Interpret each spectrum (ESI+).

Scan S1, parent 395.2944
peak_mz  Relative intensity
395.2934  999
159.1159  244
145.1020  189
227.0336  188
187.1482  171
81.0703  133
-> Tentative composition C27H39O2+. Estimated probability 0.80. Observed at 281 s.
Ranked candidates for C27H38O2 [M+H]+: CC1(O)CCC2(C)C(CCC3C2CCC2(C)C(C(=O)c4ccccc4)CCC32)C1 (23%); C#CCCC(C)C1CCC2C3=CC=C4CC(OC(C)=O)CCC4(C)C3CCC21C (9%); CC(CC#CC(C)(C)O)C1CCC2C3C=CC4=CC(O)=CCC4(C)C3CCC12C (6%); CC12CCC3C(CCC4CC(CC(O)c5ccccc5)CCC43C)C1CCC2=O (4%); something else (58%)

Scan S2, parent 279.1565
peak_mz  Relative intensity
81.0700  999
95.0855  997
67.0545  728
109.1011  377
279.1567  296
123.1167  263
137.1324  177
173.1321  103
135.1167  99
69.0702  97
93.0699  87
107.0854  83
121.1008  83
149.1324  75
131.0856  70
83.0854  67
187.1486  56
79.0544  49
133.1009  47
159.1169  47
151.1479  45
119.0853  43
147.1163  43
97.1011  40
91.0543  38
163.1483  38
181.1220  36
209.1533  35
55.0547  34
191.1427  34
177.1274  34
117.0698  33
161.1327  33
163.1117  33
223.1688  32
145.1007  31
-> Fragments: 109.1011 C8H13+, 95.0855 C7H11+, 81.0700 C6H9+, 67.0545 C5H7+. Tentative composition C14H24NaO4+. Estimated probability 0.59. Observed at 283 s.

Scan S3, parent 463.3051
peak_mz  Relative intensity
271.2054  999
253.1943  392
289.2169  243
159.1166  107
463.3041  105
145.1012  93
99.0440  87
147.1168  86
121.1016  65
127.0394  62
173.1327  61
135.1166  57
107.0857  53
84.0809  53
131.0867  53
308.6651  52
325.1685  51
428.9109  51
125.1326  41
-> Fragments: 289.2169 C19H29O2+, 271.2054 C19H27O+, 253.1943 C19H25+, 159.1166 C12H15+. C27H43O6+; most likely C27H42O6 as [M+H]+. No structure assigned. Estimated probability 0.84. Observed at 284 s.

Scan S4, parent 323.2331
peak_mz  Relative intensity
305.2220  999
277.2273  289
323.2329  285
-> Losses from the precursor: H2O to 305.2220, CH2O2 to 277.2273. Tentative composition C18H31N2O3+. A better scan would help confirm this. Estimated probability 0.89. Observed at 286 s.

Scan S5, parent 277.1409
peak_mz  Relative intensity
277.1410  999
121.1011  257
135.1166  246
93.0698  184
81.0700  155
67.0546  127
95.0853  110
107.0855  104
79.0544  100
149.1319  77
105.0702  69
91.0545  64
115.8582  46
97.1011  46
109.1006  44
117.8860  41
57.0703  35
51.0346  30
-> Peaks explained: 135.1166 C10H15+, 121.1011 C9H13+, 93.0698 C7H9+. C14H22NaO4+; most likely C14H22O4 as [M+Na]+. No structure assigned. Estimated probability 0.86. Observed at 288 s.

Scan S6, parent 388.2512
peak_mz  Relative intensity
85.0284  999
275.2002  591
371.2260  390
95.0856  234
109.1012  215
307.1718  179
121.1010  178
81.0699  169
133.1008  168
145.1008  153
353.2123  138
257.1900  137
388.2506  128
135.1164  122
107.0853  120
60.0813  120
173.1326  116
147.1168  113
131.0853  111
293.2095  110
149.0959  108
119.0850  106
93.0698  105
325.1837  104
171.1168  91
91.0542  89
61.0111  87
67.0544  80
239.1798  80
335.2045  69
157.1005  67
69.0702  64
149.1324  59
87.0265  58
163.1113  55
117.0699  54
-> Tentative composition C20H38NO4S+. Another ion of the same compound would help confirm this. Estimated probability 0.89. Observed at 289 s.

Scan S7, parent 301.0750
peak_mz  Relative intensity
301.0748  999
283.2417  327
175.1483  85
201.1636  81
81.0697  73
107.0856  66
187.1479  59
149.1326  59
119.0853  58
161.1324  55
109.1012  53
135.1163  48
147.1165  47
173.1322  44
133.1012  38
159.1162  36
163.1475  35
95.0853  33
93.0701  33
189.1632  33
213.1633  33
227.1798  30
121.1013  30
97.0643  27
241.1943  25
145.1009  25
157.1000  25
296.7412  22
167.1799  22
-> Tentative composition C18H15NaOP+. Another ion of the same compound would help confirm this. Observed at 290 s.

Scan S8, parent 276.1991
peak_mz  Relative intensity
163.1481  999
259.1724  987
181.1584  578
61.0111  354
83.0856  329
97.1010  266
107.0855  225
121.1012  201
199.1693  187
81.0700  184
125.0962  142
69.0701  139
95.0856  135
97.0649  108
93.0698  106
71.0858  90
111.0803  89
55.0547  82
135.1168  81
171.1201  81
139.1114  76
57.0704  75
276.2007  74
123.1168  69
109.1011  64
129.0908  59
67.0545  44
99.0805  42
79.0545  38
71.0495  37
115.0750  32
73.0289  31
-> Losses from the precursor: NH3 to 259.1724. Tentative formulas, best first: C14H30NO2S+, score 0.87. If right, neutral C14H29NO2S, [M+H]+. Assuming C14H30NO2S+: assigned ions: 259.1724 C14H27O2S+, 181.1584 C12H21O+, 163.1481 C12H19+. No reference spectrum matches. Observed at 290 s.

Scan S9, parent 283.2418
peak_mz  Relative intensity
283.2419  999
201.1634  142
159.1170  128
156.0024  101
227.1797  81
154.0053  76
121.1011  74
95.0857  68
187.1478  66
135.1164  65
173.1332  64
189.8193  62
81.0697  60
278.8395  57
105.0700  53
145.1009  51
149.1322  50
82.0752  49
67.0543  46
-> Losses from the precursor: C4H8 to 227.1797. Assigned ions: 201.1634 C15H21+, 159.1170 C12H15+. Tentative composition C21H31+. Estimated probability 0.76. Observed at 290 s.

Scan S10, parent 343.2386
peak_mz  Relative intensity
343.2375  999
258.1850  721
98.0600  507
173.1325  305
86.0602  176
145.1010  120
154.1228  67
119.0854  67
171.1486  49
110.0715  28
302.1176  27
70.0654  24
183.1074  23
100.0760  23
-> Low-mass fragments fit 173.1325 C13H17+, 154.1228 C9H16NO+, 145.1010 C11H13+, 98.0600 C5H8NO+, 86.0602 C4H8NO+. Tentative formulas, best first: C21H31N2O2+, score 0.31. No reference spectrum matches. Observed at 291 s.

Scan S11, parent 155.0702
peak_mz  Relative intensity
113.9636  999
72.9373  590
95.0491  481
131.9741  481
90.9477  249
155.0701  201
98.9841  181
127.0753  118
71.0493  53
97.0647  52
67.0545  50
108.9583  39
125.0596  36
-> Losses from the precursor: CO to 127.0753, C2H4O2 to 95.0491. Peaks explained: 127.0753 C7H11O2+, 97.0647 C6H9O+, 95.0491 C6H7O+, 71.0493 C4H7O+, 67.0545 C5H7+. Ion formula C8H11O3+; adduct and structure open. Some main peaks are unassigned, so the spectrum may be mixed. Observed at 294 s.

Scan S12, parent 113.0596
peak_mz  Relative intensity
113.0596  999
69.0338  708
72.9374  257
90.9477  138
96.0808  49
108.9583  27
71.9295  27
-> [M+H-H2O]+ of C6H10O3, probably (Hydroxyethyl)methacrylate, C=C(C)C(=O)OCCO. Estimated probability 0.71. Observed at 294 s.
Ranked candidates for C6H10O3 [M+H-H2O]+: (Hydroxyethyl)methacrylate, C=C(C)C(=O)OCCO (71%); something else (29%)

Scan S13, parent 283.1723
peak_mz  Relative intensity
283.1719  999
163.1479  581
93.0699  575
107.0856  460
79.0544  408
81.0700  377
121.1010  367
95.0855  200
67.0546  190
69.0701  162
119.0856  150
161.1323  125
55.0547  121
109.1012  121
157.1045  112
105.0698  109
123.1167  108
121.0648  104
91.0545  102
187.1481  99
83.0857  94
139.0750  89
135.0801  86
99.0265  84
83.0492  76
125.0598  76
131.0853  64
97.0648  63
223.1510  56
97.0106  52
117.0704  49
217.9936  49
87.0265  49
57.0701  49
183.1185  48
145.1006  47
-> Tentative composition C16H27O2S+. Another ion of the same compound would help confirm this. Estimated probability 0.85. Observed at 296 s.

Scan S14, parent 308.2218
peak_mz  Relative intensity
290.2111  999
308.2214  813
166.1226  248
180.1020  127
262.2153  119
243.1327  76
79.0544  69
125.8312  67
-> Losses from the precursor: H2O to 290.2111, CH2O2 to 262.2153. Fragments: 290.2111 C18H28NO2+, 180.1020 C10H14NO2+, 166.1226 C10H16NO+. Tentatively O=C(O)CC1(CN2CC3(CCCCC3)CC2=O)CCCCC1 (C18H29NO3, [M+H]+). Estimated probability 0.62. Observed at 301 s.
Ranked candidates for C18H29NO3 [M+H]+: O=C(O)CC1(CN2CC3(CCCCC3)CC2=O)CCCCC1 (62%); CC1CCC(C)C(C2=C(O)C3(CCC(CO)CC3)NC2=O)C1 (6%); something else (32%)

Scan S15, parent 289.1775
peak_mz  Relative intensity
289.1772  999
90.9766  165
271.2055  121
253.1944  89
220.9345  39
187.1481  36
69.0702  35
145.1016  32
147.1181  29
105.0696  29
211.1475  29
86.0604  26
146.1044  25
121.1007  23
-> Tentative composition C16H26NaO3+. Another ion of the same compound would help confirm this. Observed at 301 s.

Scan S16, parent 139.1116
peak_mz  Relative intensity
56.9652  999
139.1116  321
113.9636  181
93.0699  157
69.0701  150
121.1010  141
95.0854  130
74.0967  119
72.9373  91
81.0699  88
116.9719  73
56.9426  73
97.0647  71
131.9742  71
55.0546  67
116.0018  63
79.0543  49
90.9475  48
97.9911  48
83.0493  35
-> Losses from the precursor: H2O to 121.1010, C2H6O to 93.0699. Peaks explained: 121.1010 C9H13+, 97.0647 C6H9O+, 95.0854 C7H11+, 93.0699 C7H9+, 81.0699 C6H9+, 69.0701 C5H9+. Ion formula C9H15O+; adduct and structure open. Some main peaks are unassigned, so the spectrum may be mixed. Observed at 303 s.

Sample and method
Source given for the study: environmental samples
Acquired on: Q Exactive
Method: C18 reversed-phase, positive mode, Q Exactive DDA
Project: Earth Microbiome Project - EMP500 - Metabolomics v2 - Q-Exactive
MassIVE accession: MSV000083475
